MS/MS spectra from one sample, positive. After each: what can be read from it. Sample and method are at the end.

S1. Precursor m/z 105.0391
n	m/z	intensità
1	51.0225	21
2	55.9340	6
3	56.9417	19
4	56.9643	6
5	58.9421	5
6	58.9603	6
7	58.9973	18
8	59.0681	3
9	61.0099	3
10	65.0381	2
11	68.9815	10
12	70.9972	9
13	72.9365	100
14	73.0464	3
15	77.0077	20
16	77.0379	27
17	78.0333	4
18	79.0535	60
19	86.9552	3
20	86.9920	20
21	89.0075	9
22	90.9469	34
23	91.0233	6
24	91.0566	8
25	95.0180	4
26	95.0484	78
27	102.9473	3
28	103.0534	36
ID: Losses from the precursor: C2H4 to 77.0077, C2H6O to 58.9973. Formula: undetermined. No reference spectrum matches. Retention time: 6.0 min.

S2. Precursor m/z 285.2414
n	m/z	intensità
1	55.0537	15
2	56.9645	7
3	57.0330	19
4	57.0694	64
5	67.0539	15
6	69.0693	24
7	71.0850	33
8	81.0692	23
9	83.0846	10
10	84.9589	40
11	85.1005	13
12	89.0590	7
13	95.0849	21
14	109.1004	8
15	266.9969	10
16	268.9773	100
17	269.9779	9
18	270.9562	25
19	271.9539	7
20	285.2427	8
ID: Ion formula C17H33O3+; adduct and structure open. Retention time: 6.0 min.
Peak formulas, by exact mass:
55.0537 C4H7+
57.0330 C3H5O+
57.0694 C4H9+
67.0539 C5H7+
69.0693 C5H9+
71.0850 C5H11+
81.0692 C6H9+
83.0846 C6H11+
85.1005 C6H13+
95.0849 C7H11+ (loss of C10H22O3)
109.1004 C8H13+ (loss of C9H20O3)
285.2427 C17H33O3+ (precursor)

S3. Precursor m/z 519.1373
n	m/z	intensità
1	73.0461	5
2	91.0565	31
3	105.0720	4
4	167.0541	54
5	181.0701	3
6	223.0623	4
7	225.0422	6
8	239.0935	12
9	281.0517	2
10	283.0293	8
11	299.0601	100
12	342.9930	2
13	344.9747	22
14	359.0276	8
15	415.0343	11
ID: Reads as siloxane background ion. Retention time: 6.1 min.

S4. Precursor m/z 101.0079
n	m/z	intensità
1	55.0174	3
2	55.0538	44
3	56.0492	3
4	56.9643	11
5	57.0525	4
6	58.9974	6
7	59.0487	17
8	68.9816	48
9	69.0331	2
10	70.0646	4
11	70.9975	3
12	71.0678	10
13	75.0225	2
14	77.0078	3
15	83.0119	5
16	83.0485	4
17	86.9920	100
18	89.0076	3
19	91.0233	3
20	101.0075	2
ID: Reads as magnesium adduct ion (MgC2H5O3+). Retention time: 6.1 min.

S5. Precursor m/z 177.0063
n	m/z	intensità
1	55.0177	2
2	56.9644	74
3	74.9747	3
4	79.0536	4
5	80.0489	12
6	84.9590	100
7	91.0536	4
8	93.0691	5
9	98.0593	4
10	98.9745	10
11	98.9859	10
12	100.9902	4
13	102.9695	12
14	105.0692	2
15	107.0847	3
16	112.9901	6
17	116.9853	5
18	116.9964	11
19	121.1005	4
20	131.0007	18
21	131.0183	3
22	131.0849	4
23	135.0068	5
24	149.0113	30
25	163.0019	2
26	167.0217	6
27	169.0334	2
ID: Reads as calcium adduct ion (CaC4H9O5+). Retention time: 6.1 min.

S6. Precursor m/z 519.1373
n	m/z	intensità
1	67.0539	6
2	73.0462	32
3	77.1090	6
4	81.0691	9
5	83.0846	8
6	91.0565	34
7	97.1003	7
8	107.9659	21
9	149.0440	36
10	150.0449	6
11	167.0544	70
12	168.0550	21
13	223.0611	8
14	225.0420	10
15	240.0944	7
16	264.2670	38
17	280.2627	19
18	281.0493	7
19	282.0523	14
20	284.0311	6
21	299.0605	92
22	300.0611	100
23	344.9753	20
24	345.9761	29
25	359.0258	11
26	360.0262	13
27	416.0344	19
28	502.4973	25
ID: Reads as siloxane background ion. A better scan would help confirm this. Retention time: 6.1 min.

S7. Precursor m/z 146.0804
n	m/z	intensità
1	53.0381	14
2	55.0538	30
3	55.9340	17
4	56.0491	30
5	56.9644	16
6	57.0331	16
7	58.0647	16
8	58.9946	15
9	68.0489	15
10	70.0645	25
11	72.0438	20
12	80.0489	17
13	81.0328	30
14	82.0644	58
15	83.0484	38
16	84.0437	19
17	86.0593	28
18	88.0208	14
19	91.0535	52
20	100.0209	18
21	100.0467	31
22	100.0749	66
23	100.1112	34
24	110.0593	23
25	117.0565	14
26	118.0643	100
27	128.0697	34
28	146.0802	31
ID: Ion formula probably C6H12NO3+. Retention time: 6.1 min.
Peak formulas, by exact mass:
53.0381 C4H5+ (loss of C2H7NO3)
55.0538 C4H7+ (loss of C2H5NO3)
56.0491 C3H6N+ (loss of C3H6O3)
57.0331 C3H5O+ (loss of C3H7NO2)
58.0647 C3H8N+ (loss of C3H4O3)
68.0489 C4H6N+ (loss of C2H6O3)
70.0645 C4H8N+ (loss of C2H4O3)
72.0438 C3H6NO+ (loss of C3H6O2)
80.0489 C5H6N+ (loss of CH6O3)
81.0328 C5H5O+ (loss of CH7NO2)
82.0644 C5H8N+ (loss of CH2O2 + H2O)
83.0484 C5H7O+ (loss of CH5NO2)
84.0437 C4H6NO+ (loss of C2H6O2)
86.0593 C4H8NO+ (loss of C2H4O2)
100.0749 C5H10NO+ (loss of CH2O2)
110.0593 C6H8NO+ (loss of 2 H2O)
128.0697 C6H10NO2+ (loss of H2O)
146.0802 C6H12NO3+ (precursor)

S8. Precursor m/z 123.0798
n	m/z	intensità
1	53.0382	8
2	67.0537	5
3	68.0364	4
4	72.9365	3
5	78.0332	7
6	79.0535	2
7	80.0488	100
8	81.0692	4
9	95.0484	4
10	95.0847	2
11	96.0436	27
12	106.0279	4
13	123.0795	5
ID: Ion formula probably C8H11O+. Another ion of the same compound would help confirm this. Much of the strong signal is not assigned to this ion. Retention time: 6.1 min.

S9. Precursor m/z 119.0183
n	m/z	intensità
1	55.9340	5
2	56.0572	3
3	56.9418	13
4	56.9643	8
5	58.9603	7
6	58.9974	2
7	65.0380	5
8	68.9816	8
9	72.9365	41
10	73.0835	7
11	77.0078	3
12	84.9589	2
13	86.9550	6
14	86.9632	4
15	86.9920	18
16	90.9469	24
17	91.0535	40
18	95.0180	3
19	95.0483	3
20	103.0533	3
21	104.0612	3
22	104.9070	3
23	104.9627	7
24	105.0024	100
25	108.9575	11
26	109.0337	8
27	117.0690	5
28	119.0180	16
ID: Reads as magnesium adduct ion (MgC2H7O4+). Retention time: 6.1 min.

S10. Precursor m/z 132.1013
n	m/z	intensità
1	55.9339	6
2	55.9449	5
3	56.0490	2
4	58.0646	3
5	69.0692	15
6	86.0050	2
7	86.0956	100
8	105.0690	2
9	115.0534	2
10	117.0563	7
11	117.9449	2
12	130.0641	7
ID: [M+H]+ of C6H13NO2; a weak lead is Isoleucine, CCC(C)C(N)C(=O)O or something close to it. Class: Carboxylic acids and derivatives. Retention time: 6.1 min.
Candidates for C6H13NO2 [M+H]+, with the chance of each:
Isoleucine, CCC(C)C(N)C(=O)O (53%)
Leucine, CC(C)CC(N)C(=O)O (5%)
something else (42%)
Peak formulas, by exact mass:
69.0692 C5H9+ (loss of CH5NO2)
86.0956 C5H12N+ (loss of CH2O2)

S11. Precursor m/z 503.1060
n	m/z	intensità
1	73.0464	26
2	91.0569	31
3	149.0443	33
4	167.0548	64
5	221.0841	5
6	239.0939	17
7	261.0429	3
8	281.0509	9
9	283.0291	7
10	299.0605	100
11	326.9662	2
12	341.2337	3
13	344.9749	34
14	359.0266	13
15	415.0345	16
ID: Reads as siloxane background ion. Retention time: 6.1 min.

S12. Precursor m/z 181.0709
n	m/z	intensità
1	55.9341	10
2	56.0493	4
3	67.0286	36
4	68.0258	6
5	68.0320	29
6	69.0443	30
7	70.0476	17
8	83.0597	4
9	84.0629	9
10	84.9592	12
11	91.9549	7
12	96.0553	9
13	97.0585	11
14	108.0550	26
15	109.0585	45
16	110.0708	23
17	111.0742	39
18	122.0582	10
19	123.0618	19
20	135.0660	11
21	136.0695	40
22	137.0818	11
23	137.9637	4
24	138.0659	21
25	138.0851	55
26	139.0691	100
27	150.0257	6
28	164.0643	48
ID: Ion formula C7H9N4O2+; adduct and structure open. Much of the strong signal is not assigned to this ion. Retention time: 6.1 min.

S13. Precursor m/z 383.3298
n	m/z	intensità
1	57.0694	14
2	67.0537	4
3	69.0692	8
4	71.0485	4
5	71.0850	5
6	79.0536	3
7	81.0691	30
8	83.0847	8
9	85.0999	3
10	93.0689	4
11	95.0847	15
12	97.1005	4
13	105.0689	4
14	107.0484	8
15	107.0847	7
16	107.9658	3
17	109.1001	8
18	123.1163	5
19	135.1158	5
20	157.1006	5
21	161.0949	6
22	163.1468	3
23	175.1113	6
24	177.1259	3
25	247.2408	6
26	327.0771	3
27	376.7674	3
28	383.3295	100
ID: [M+H]+ of C27H42O; a weak lead is 3,5-cholestadien-7-one, CC(C)CCCC(C)C1CCC2C3C(=O)C=C4C=CCCC4(C)C3CCC12C or something close to it. Class: Steroids and steroid derivatives. Retention time: 6.1 min.
Candidates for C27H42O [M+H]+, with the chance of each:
3,5-cholestadien-7-one, CC(C)CCCC(C)C1CCC2C3C(=O)C=C4C=CCCC4(C)C3CCC12C (41%)
CC(C)CCCC(C)C1CCC2C3=CC=C4CC(=O)CCC4(C)C3CCC21C (20%)
CC(C)CCCC(C)C1CCC2C3=CC(=O)C4CC=CCC4(C)C3CCC21C (6%)
something else (33%)
Peak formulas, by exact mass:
57.0694 C4H9+
67.0537 C5H7+
69.0692 C5H9+
71.0485 C4H7O+
71.0850 C5H11+
79.0536 C6H7+
81.0691 C6H9+
83.0847 C6H11+
85.0999 C6H13+
93.0689 C7H9+
95.0847 C7H11+
97.1005 C7H13+
105.0689 C8H9+
107.0484 C7H7O+
107.0847 C8H11+
109.1001 C8H13+
123.1163 C9H15+
135.1158 C10H15+
157.1006 C12H13+
161.0949 C11H13O+
163.1468 C12H19+
175.1113 C12H15O+
177.1259 C12H17O+
247.2408 C18H31+ (loss of C9H12O)
383.3295 C27H43O+ (precursor)

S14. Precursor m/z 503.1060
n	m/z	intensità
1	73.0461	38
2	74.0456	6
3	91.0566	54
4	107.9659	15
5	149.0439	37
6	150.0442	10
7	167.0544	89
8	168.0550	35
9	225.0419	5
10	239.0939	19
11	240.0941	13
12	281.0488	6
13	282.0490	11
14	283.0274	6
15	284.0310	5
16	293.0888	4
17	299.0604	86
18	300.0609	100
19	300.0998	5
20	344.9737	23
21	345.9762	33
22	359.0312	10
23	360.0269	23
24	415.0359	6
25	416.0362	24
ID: Reads as siloxane background ion. Retention time: 6.1 min.

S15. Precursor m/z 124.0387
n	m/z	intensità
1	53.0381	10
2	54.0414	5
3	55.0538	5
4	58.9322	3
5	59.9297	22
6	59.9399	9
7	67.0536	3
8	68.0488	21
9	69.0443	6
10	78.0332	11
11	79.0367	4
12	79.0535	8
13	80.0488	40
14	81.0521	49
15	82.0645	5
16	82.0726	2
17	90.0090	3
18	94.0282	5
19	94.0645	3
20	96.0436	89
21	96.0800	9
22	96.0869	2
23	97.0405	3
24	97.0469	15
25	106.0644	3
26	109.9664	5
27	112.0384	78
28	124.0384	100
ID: Ion C6H6NO2+, likely [M+H]+ of C6H5NO2; structure open. Retention time: 6.1 min.
Peak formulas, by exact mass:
53.0381 C4H5+ (loss of C2HNO2)
68.0488 C4H6N+ (loss of C2O2)
78.0332 C5H4N+ (loss of CH2O2)
80.0488 C5H6N+ (loss of CO2)
94.0282 C5H4NO+ (loss of CH2O)
96.0436 C5H6NO+ (loss of CO)
124.0384 C6H6NO2+ (precursor)

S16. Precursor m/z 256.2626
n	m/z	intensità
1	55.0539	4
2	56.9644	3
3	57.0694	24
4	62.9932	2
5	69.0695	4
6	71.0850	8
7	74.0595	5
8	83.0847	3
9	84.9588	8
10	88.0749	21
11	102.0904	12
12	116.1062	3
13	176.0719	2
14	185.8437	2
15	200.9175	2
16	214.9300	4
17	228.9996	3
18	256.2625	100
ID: Likely Palmitamide, CCCCCCCCCCCCCCCC(N)=O or a close isomer (C16H33NO, [M+H]+). Class: Fatty Acyls. Retention time: 6.1 min.
Candidates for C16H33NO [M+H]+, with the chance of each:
Palmitamide, CCCCCCCCCCCCCCCC(N)=O (45%)
something else (55%)
Peak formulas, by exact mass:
55.0539 C4H7+
57.0694 C4H9+ (loss of C12H25NO)
69.0695 C5H9+ (loss of C11H25NO)
71.0850 C5H11+ (loss of C11H23NO)
74.0595 C3H8NO+ (loss of C13H26)
83.0847 C6H11+ (loss of C10H23NO)
88.0749 C4H10NO+ (loss of C12H24)
102.0904 C5H12NO+ (loss of C11H22)
116.1062 C6H14NO+ (loss of C10H20)
256.2625 C16H34NO+ (precursor)

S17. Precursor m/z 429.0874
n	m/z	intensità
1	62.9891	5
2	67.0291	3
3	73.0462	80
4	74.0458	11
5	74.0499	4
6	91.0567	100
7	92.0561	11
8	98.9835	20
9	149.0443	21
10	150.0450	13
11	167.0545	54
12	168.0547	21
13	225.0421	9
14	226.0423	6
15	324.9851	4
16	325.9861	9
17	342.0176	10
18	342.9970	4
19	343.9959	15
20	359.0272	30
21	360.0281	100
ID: Reads as siloxane background ion. A better scan would help confirm this. Retention time: 6.1 min.

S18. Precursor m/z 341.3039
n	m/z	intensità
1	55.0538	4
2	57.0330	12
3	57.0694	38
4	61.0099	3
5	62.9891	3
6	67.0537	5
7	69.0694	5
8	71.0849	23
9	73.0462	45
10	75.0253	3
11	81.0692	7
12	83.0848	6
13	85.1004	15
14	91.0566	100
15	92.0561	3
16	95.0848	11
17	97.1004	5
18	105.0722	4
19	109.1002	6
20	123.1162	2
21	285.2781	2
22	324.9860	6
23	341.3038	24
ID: Ion formula C21H41O3+; adduct and structure open. Much of the strong signal is not assigned to this ion. Retention time: 6.1 min.

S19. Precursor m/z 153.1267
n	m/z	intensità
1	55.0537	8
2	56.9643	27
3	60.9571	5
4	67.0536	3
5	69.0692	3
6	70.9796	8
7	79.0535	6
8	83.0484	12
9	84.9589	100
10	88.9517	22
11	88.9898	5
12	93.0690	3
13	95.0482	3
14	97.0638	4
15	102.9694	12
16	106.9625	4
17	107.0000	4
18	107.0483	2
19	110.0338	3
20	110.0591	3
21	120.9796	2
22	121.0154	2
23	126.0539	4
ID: Ion C10H17O+, likely [M+H]+ of C10H16O; structure open. Much of the strong signal is not assigned to this ion. Retention time: 6.1 min.

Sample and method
Source: Homo sapiens
Instrument: Orbitrap Fusion Lumos
Preparation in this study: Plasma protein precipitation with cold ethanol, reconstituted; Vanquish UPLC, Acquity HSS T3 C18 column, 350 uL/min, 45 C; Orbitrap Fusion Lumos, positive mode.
Material: plasma (NIST RM 8231 suite)
Extract: cold ethanol protein precipitation
Group: suite 1 material B
Method: C18 HSS T3, positive mode
Data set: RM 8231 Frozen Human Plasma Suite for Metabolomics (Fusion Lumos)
